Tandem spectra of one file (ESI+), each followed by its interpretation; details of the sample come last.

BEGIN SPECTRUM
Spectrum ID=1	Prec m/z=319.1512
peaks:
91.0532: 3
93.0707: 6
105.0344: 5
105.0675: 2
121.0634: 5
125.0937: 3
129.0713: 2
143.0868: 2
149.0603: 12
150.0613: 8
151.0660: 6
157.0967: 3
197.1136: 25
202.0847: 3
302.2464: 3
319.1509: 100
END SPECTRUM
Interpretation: Ion C16H24NaO5+, likely [M+Na]+ of C16H24O5; structure open. Likely class: Benzene and substituted derivatives. Eluted at 5.1 min.
Possible structures for C16H24O5 [M+Na]+ (probability): 2-[2-(2-propoxyethoxy)ethoxy]ethyl benzoate, CCCOCCOCCOCCOC(=O)c1ccccc1 (in silico) (0.13); 2-[2-(2-hydroxypropoxy)propoxy]propyl benzoate, CC(O)COC(C)COC(C)COC(=O)c1ccccc1 (0.08); CC(CO)OCC(C)OCC(C)OC(=O)c1ccccc1 (0.06); 2-[2-(2-propan-2-yloxyethoxy)ethoxy]ethyl benzoate, CC(C)OCCOCCOCCOC(=O)c1ccccc1 (0.05); not listed (0.68)
Fragment ions: 93.0707 = C7H9+; 105.0344 = C7H5O+; 125.0937 = C6H14NaO+; 129.0713 = C10H9+; 143.0868 = C11H11+; 149.0603 = C9H9O2+; 197.1136 = C9H18NaO3+; 319.1509 = precursor

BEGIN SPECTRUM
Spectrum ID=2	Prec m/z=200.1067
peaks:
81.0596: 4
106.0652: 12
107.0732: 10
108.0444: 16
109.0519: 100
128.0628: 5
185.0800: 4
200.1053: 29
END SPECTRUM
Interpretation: Tentatively 3-(4-methylanilino)phenol, Cc1ccc(Nc2cccc(O)c2)cc1 or a related isomer (C13H13NO, [M+H]+). Likely class: Benzene and substituted derivatives. Eluted at 5.1 min.
Fragment ions: 106.0652 = C7H8N+; 108.0444 = C6H6NO+; 200.1053 = precursor

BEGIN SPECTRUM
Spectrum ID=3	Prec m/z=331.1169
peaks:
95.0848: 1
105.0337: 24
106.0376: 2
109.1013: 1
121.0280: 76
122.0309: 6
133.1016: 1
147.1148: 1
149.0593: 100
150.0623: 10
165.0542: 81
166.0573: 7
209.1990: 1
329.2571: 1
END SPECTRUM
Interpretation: Ion C18H19O6+, likely [M+H]+ of C18H18O6; structure open. A better scan would help confirm this. Eluted at 5.2 min.
Possible structures for C18H18O6 [M+H]+ (probability): O=C(OCCOCCOC(=O)c1ccc(O)cc1)c1ccccc1 (in silico) (0.14); O=C(OCCOCCOC(=O)c1ccccc1O)c1ccccc1 (in silico) (0.05); not listed (0.81)
Fragment ions: 105.0337 = C7H5O+; 121.0280 = C7H5O2+; 149.0593 = C9H9O2+; 165.0542 = C9H9O3+

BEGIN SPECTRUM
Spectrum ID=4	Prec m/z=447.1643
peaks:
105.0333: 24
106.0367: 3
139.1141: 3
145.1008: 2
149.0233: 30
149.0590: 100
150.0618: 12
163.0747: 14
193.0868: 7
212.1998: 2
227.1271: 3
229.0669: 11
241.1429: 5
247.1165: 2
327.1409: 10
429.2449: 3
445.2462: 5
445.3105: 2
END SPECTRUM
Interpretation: Tentative composition C23H27O9+. Likely class: Benzene and substituted derivatives. Eluted at 5.2 min.
Possible structures for C23H26O9 [M+H]+ (probability): O=C(OCCOCCOCCOCCOC(=O)c1ccccc1C(=O)O)c1ccccc1 (in silico) (0.13); O=C(OCCOCCOC(=O)c1ccccc1C(=O)OCCOCCO)c1ccccc1 (in silico) (0.06); not listed (0.81)
Fragment ions: 105.0333 = C7H5O+; 149.0233 = C8H5O3+; 149.0590 = C9H9O2+; 163.0747 = C10H11O2+; 193.0868 = C11H13O3+; 229.0669 = C17H9O+; 241.1429 = C13H21O4+; 327.1409 = C16H23O7+

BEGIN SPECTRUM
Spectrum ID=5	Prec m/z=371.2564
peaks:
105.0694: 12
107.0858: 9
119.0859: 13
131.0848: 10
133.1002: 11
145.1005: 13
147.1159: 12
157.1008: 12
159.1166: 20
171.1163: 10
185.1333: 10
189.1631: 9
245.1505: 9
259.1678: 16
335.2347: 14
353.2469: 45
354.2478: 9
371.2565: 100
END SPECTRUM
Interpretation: Ion formula C24H35O3+; adduct and structure open. Likely class: Steroids and steroid derivatives. A better scan would help confirm this. Eluted at 5.2 min.
Fragment ions: 105.0694 = C8H9+; 107.0858 = C8H11+; 119.0859 = C9H11+; 131.0848 = C10H11+; 133.1002 = C10H13+; 145.1005 = C11H13+; 147.1159 = C11H15+; 157.1008 = C12H13+; 159.1166 = C12H15+; 171.1163 = C13H15+; 185.1333 = C14H17+; 189.1631 = C14H21+; 259.1678 = C17H23O2+; 335.2347 = C24H31O+; 353.2469 = C24H33O2+; 371.2565 = precursor

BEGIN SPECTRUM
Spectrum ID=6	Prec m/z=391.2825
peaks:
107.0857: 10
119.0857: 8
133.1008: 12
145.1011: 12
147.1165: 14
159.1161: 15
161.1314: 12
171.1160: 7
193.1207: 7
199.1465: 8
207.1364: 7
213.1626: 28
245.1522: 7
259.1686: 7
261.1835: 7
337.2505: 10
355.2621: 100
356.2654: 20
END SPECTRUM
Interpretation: Tentative composition C24H39O4+. A better scan would help confirm this. Eluted at 5.2 min.
Possible structures (probability): CC(CCC(=O)O)C1CCC2C3CC(=O)C4CC(O)CCC4(C)C3CCC12C as [M+H]+ (0.11); 3beta,7beta-Dihydroxychol-5-en-24-oic Acid, CC(CCC(=O)O)C1CCC2C3C(O)C=C4CC(O)CCC4(C)C3CCC12C as [M+H]+ (0.04); Muricholic acid, CC(CCC(=O)O)C1CCC2C3C(O)C(O)C4CC(O)CCC4(C)C3CCC12C as [M+H-H2O]+ (0.03); 12alpha-hydroxy-3-oxo-5beta-cholan-24-oate, CC(CCC(=O)O)C1CCC2C3CCC4CC(=O)CCC4(C)C3CC(O)C12C as [M+H]+ (0.03); not listed (0.79)
Fragment ions: 107.0857 = C8H11+; 119.0857 = C9H11+; 133.1008 = C10H13+; 145.1011 = C11H13+; 147.1165 = C11H15+; 159.1161 = C12H15+; 161.1314 = C12H17+; 171.1160 = C13H15+; 193.1207 = C12H17O2+; 199.1465 = C15H19+; 207.1364 = C13H19O2+; 213.1626 = C16H21+; 245.1522 = C16H21O2+; 259.1686 = C17H23O2+; 261.1835 = C17H25O2+; 337.2505 = C24H33O+; 355.2621 = C24H35O2+

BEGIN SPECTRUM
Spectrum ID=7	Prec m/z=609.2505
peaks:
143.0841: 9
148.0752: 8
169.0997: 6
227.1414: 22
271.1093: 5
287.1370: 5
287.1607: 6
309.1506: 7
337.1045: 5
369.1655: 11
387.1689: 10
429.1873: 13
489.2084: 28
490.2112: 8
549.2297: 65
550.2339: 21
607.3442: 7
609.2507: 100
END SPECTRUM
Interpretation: Ion C28H42NaO13+, likely [M+Na]+ of C28H42O13; structure open. A better scan would help confirm this. Eluted at 5.3 min.
Fragment ions: 287.1370 = C10H23O9+; 287.1607 = C16H24NaO3+; 309.1506 = C20H21O3+; 369.1655 = C20H26NaO5+; 387.1689 = C18H27O9+; 429.1873 = C22H30NaO7+; 549.2297 = C26H38NaO11+; 609.2507 = precursor

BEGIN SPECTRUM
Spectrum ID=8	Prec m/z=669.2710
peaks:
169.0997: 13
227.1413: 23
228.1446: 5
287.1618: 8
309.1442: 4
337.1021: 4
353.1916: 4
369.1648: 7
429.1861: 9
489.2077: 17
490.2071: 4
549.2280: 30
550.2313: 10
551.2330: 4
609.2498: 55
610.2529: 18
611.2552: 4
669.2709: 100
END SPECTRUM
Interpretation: Tentative composition C30H46NaO15+. A better scan would help confirm this. Eluted at 5.3 min.
Fragment ions: 309.1442 = C18H22NaO3+; 369.1648 = C20H26NaO5+; 429.1861 = C22H30NaO7+; 489.2077 = C24H34NaO9+; 609.2498 = C28H42NaO13+; 669.2709 = precursor

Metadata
Source: Homo sapiens
Instrument: maXis
Preparation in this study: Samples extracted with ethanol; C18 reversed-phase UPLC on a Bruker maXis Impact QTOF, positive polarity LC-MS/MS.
Clinical group: healthy late preterm infant
Material: feces
Method: C18 RP-UPLC maXis Impact positive mode
MassIVE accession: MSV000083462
